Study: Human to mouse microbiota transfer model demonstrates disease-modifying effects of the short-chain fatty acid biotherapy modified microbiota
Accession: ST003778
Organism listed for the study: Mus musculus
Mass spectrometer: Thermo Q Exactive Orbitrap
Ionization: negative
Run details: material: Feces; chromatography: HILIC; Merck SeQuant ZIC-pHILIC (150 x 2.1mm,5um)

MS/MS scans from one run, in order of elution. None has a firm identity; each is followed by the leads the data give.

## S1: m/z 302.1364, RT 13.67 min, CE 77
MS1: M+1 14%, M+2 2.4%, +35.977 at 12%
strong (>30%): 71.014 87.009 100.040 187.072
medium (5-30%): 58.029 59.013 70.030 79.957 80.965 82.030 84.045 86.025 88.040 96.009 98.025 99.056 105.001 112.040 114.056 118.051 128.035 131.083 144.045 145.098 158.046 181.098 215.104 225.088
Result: Tentative composition C12H20N3O6-.
Chance of each structure for C12H21N3O6 [M-H]-: Nicotianamine, NC(CCNC(CCN1CCC1C(=O)O)C(=O)O)C(=O)O: 18%; not listed: 82%
Peak formulas, by exact mass: 225.088: C10H13N2O4- loss of C2H7NO2; 215.104: C9H15N2O4- loss of C3H5NO2; 187.072: C7H11N2O4- loss of C5H9NO2; 181.098: C9H13N2O2- loss of C3H7NO4; 158.046: C6H8NO4- loss of C6H12N2O2; 145.098: C6H13N2O2- loss of C6H7NO4; 144.045: C9H6NO- loss of C3H14N2O5; 131.083: C5H11N2O2- loss of C7H9NO4; 128.035: C5H6NO3- loss of C7H14N2O3; 118.051: C4H8NO3- loss of C8H12N2O3; 114.056: C5H8NO2- loss of C7H12N2O4; 112.040: C5H6NO2- loss of C7H14N2O4; 100.040: C4H6NO2-; 99.056: C4H7N2O-; 98.025: C4H4NO2-; 96.009: C4H2NO2-; 88.040: C3H6NO2-; 87.009: C3H3O3-; 86.025: C3H4NO2-; 84.045: C4H6NO-; 82.030: C4H4NO-; 71.014: C3H3O2-; 70.030: C3H4NO-; 59.013: C2H3O2-; 58.029: C2H4NO-

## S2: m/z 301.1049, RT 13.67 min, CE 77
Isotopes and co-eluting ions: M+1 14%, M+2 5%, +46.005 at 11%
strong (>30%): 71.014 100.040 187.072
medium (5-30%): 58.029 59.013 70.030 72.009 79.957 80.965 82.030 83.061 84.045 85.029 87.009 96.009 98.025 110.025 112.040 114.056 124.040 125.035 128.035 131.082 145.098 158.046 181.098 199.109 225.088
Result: Precursor loses C8H13NO5 to 98.025. Low-mass fragments fit 158.046 C6H8NO4-, 145.098 C6H13N2O2-, 131.082 C5H11N2O2-, 128.035 C5H6NO3-, 125.035 C5H5N2O2-, 124.040 C6H6NO2-, 114.056 C5H8NO2-, 112.040 C5H6NO2-, 110.025 C5H4NO2-, 100.040 C4H6NO2-, 98.025 C4H4NO2-, 96.009 C4H2NO2-, 87.009 C3H3O3-, 85.029 C4H5O2-, 84.045 C4H6NO-, 83.061 C4H7N2-, 82.030 C4H4NO-, 72.009 C2H2NO2-, 71.014 C3H3O2-, 70.030 C3H4NO-, 59.013 C2H3O2-, 58.029 C2H4NO-. Candidate ion formulas, none certain: C12H17N2O7- (94% of fragment height). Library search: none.

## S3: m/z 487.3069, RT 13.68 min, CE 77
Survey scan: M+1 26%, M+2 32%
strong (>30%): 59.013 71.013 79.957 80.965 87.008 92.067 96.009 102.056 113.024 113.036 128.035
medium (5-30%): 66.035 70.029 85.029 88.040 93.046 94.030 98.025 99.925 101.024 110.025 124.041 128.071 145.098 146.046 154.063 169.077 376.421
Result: Low-mass fragments fit 145.098 C6H13N2O2-, 128.071 C6H10NO2-, 128.035 C5H6NO3-, 124.041 C6H6NO2-, 113.036 C4H5N2O2-, 113.024 C5H5O3-, 110.025 C5H4NO2-, 102.056 C4H8NO2-, 101.024 C4H5O3-, 98.025 C4H4NO2-, 96.009 C4H2NO2-, 94.030 C5H4NO-, 93.046 C5H5N2-, 88.040 C3H6NO2-, 87.008 C3H3O3-, 85.029 C4H5O2-, 71.013 C3H3O2-, 70.029 C3H4NO-, 66.035 C4H4N-, 59.013 C2H3O2-. Possible markers: 113.024 (hexuronic acid or hexose fragment). No formula scored well. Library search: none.

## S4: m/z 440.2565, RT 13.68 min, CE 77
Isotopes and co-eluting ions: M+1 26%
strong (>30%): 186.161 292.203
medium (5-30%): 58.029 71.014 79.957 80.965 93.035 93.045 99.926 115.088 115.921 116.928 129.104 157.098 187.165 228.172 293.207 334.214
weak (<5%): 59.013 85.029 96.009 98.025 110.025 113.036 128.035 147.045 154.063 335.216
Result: Low-mass fragments fit 157.098 C7H13N2O2-, 129.104 C6H13N2O-, 115.088 C5H11N2O-, 93.045 C5H5N2-, 93.035 C6H5O-, 71.014 C3H3O2-, 58.029 C2H4NO-. No formula scored well. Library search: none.

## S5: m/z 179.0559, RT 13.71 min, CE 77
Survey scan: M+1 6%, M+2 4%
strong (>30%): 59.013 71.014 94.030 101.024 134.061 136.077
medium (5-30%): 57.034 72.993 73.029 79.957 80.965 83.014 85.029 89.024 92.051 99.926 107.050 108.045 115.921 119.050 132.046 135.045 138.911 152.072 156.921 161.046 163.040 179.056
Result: Likely formula C6H12O6 ([M-H]-, ion C6H11O6-). Some main peaks are unassigned, so the spectrum may be mixed.

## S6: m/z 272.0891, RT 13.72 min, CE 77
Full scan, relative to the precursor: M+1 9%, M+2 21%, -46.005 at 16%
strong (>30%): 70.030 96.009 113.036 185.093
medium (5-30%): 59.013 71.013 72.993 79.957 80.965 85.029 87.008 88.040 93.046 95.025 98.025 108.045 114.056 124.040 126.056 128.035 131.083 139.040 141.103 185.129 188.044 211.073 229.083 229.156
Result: Precursor loses HNCO to 229.083. Low-mass fragments fit 141.103 C7H13N2O-, 139.040 C7H7O3-, 131.083 C5H11N2O2-, 128.035 C5H6NO3-, 126.056 C6H8NO2-, 124.040 C6H6NO2-, 114.056 C5H8NO2-, 113.036 C4H5N2O2-, 108.045 C6H6NO-, 98.025 C4H4NO2-, 96.009 C4H2NO2-, 95.025 C4H3N2O-, 93.046 C5H5N2-, 88.040 C3H6NO2-, 87.008 C3H3O3-, 85.029 C4H5O2-, 72.993 C2HO3-, 71.013 C3H3O2-, 70.030 C3H4NO-, 59.013 C2H3O2-. Candidate ion formulas, none certain: C10H14N3O6- (86% of fragment height). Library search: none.

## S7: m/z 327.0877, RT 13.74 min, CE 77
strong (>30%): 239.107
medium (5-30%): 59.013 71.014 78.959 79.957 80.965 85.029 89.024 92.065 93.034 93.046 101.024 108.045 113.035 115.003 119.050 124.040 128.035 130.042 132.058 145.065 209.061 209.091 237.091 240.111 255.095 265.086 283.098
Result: Likely formula C18H16O6 ([M-H]-, ion C18H15O6-). The spectrum may be mixed.
Chance of each structure for C18H16O6 [M-H]-: 2,4-bis(4-hydroxyphenyl)cyclobutane-1,3-dicarboxylic acid, O=C(O)C1C(c2ccc(O)cc2)C(C(=O)O)C1c1ccc(O)cc1: 38%; O=C(O)C1C(C(=O)O)C(c2ccc(O)cc2)C1c1ccc(O)cc1: 6%; 2,2-bis(4-hydroxyphenyl)cyclobutane-1,3-dicarboxylic acid, O=C(O)C1CC(C(=O)O)C1(c1ccc(O)cc1)c1ccc(O)cc1: 5%; not listed: 51%
Peak formulas, by exact mass: 283.098: C17H15O4- loss of CO2; 265.086: C17H13O3- loss of CH2O3; 239.107: C16H15O2- loss of C2O4; 237.091: C16H13O2- loss of C2H2O4; 209.061: C14H9O2- loss of C4H6O4; 145.065: C10H9O- loss of C8H6O5; 132.058: C9H8O-•; 119.050: C8H7O-; 115.003: C4H3O4-; 101.024: C4H5O3-; 93.034: C6H5O-; 89.024: C3H5O3-; 85.029: C4H5O2-; 71.014: C3H3O2-; 59.013: C2H3O2-

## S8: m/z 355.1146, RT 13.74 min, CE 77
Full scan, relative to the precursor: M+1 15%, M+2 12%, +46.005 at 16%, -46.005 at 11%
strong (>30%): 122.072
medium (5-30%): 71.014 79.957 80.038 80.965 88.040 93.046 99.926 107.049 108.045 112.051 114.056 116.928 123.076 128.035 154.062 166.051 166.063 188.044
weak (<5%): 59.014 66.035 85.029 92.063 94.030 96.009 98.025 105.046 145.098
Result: Low-mass fragments fit 154.062 C6H8N3O2-, 128.035 C5H6NO3-, 122.072 C6H8N3-, 114.056 C5H8NO2-, 112.051 C4H6N3O-, 108.045 C6H6NO-, 93.046 C5H5N2-, 88.040 C3H6NO2-, 71.014 C3H3O2-. No formula scored well. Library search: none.

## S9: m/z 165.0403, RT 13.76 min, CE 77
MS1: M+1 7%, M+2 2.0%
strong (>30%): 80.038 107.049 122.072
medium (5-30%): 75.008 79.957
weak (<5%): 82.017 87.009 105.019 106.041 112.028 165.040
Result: Tentative composition C5H9O6-. Some main peaks are unassigned, so the spectrum may be mixed.

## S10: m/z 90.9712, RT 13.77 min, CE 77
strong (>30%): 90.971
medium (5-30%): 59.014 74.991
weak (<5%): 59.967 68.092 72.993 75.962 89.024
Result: No formula scored well. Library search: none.

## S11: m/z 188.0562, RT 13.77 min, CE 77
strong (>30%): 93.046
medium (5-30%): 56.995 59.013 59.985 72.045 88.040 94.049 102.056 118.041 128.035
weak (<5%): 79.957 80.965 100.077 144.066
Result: Tentative composition C7H10NO5-. Some main peaks are unassigned, so the spectrum may be mixed. The spectrum may be mixed.

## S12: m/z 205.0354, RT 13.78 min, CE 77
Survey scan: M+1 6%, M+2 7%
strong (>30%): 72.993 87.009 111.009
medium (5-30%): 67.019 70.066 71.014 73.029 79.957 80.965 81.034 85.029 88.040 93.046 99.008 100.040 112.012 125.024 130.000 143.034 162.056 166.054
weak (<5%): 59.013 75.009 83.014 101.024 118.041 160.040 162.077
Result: Likely formula C7H10O7 ([M-H]-, ion C7H9O7-). Class: Carboxylic acids and derivatives.
Chance of each structure for C7H10O7 [M-H]-: 2-hydroxy-2-(2-methoxy-2-oxoethyl)butanedioic acid, COC(=O)CC(O)(CC(=O)O)C(=O)O: 15%; 3-Hydroxy-3-(methoxycarbonyl)pentanedioic acid, COC(=O)C(O)(CC(=O)O)CC(=O)O: 4%; not listed: 81%
Peak formulas, by exact mass: 143.034: C6H7O4- loss of CH2O3; 125.024: C6H5O3- loss of CH4O4; 111.009: C5H3O3- loss of C2H6O4; 99.008: C4H3O3- loss of C3H6O4; 87.009: C3H3O3- loss of C4H6O4; 85.029: C4H5O2- loss of C3H4O5; 81.034: C5H5O- loss of C2H4O6; 75.009: C2H3O3- loss of C5H6O4; 73.029: C3H5O2- loss of C4H4O5; 72.993: C2HO3- loss of C5H8O4; 71.014: C3H3O2- loss of C4H6O5; 67.019: C4H3O- loss of C3H6O6

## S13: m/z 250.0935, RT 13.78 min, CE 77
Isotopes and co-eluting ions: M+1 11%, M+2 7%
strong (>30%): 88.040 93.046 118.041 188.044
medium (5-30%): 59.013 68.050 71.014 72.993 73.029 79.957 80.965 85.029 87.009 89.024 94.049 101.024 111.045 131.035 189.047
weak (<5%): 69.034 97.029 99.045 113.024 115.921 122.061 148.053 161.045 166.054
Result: Likely formula C9H17NO7 ([M-H]-, ion C9H16NO7-).

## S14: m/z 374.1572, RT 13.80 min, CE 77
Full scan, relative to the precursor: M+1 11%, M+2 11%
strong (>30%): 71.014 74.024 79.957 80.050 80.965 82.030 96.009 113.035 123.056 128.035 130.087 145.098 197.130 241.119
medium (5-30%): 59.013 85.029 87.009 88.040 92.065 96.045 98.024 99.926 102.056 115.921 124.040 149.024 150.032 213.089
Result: Low-mass fragments fit 145.098 C6H13N2O2-, 130.087 C6H12NO2-, 128.035 C5H6NO3-, 124.040 C6H6NO2-, 123.056 C6H7N2O-, 113.035 C4H5N2O2-, 102.056 C4H8NO2-, 98.024 C4H4NO2-, 96.045 C5H6NO-, 96.009 C4H2NO2-, 88.040 C3H6NO2-, 87.009 C3H3O3-, 85.029 C4H5O2-, 82.030 C4H4NO-, 80.050 C5H6N-, 74.024 C2H4NO2-, 71.014 C3H3O2-, 59.013 C2H3O2-. Possible markers: 74.024 (glycinate). Candidate ion formulas, none certain: C15H24N3O8- (85% of fragment height). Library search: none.

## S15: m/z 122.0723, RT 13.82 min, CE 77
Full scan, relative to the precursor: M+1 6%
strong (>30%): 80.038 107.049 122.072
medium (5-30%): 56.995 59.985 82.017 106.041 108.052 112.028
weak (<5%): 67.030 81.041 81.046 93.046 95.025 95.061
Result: Likely formula C6H9N3 ([M-H]-, ion C6H8N3-).
Chance of each structure for C6H9N3 [M-H]-: 2-(1H-imidazol-5-yl)-N-methylethanimine, CN=CCc1cnc[nH]1: 39%; not listed: 61%
Peak formulas, by exact mass: 122.072: C6H8N3- (precursor); 107.049: C5H5N3-•; 106.041: C5H4N3- loss of CH4; 80.038: C4H4N2-•

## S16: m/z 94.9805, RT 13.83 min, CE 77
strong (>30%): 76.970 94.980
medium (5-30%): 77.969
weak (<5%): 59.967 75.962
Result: Likely inorganic or metal-containing ion. This scan alone may not settle the call.

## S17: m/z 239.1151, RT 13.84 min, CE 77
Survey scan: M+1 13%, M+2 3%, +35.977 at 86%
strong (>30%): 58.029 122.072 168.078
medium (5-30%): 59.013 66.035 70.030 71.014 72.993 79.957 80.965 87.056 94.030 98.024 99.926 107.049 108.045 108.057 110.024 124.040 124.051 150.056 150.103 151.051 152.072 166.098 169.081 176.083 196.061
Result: Tentatively Anserine, Cn1cncc1CC(NC(=O)CCN)C(=O)O (C10H16N4O3, [M-H]-).
Chance of each structure for C10H16N4O3 [M-H]-: Anserine, Cn1cncc1CC(NC(=O)CCN)C(=O)O: 63%; Balenine, Cn1cnc(CC(NC(=O)CCN)C(=O)O)c1: 22%; Cn1cnc(CC(N)C(=O)OC(=O)CCN)c1: 5%; not listed: 10%
Peak formulas, by exact mass: 176.083: C9H10N3O- loss of CH5NO2; 168.078: C7H10N3O2- loss of C3H5NO; 166.098: C8H12N3O- loss of C2H3NO2; 152.072: C8H10NO2- loss of C2H5N3O; 151.051: C7H7N2O2- loss of C3H8N2O; 150.103: C8H12N3- loss of C2H3NO3; 150.056: C8H8NO2- loss of C2H7N3O; 124.051: C5H6N3O- loss of C5H9NO2; 124.040: C6H6NO2- loss of C4H9N3O; 122.072: C6H8N3- loss of C4H7NO3; 110.024: C5H4NO2- loss of C5H11N3O; 108.057: C5H6N3- loss of C5H9NO3; 108.045: C6H6NO- loss of C4H9N3O2; 107.049: C5H5N3-•; 98.024: C4H4NO2- loss of C6H11N3O; 94.030: C5H4NO- loss of C5H11N3O2; 87.056: C3H7N2O- loss of C7H8N2O2; 72.993: C2HO3- loss of C8H14N4; 71.014: C3H3O2- loss of C7H12N4O; 70.030: C3H4NO- loss of C7H11N3O2; 66.035: C4H4N- loss of C6H11N3O3; 59.013: C2H3O2- loss of C8H12N4O; 58.029: C2H4NO- loss of C8H11N3O2

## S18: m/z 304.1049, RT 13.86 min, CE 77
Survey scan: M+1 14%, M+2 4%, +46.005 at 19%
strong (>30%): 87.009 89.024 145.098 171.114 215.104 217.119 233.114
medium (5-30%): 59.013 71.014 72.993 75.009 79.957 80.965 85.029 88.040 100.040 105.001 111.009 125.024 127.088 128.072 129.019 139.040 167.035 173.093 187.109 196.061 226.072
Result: Low-mass fragments fit 173.093 C7H13N2O3-, 171.114 C8H15N2O2-, 145.098 C6H13N2O2-, 139.040 C7H7O3-, 129.019 C5H5O4-, 128.072 C6H10NO2-, 127.088 C6H11N2O-, 125.024 C6H5O3-, 111.009 C5H3O3-, 100.040 C4H6NO2-, 89.024 C3H5O3-, 88.040 C3H6NO2-, 87.009 C3H3O3-, 85.029 C4H5O2-, 75.009 C2H3O3-, 72.993 C2HO3-, 71.014 C3H3O2-, 59.013 C2H3O2-. Possible markers: 89.024 (lactate). No formula scored well. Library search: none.

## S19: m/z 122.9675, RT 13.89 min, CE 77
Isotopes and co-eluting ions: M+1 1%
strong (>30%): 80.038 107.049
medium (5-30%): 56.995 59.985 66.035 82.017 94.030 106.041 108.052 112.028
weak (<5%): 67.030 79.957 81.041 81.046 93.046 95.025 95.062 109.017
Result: No formula scored well. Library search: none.
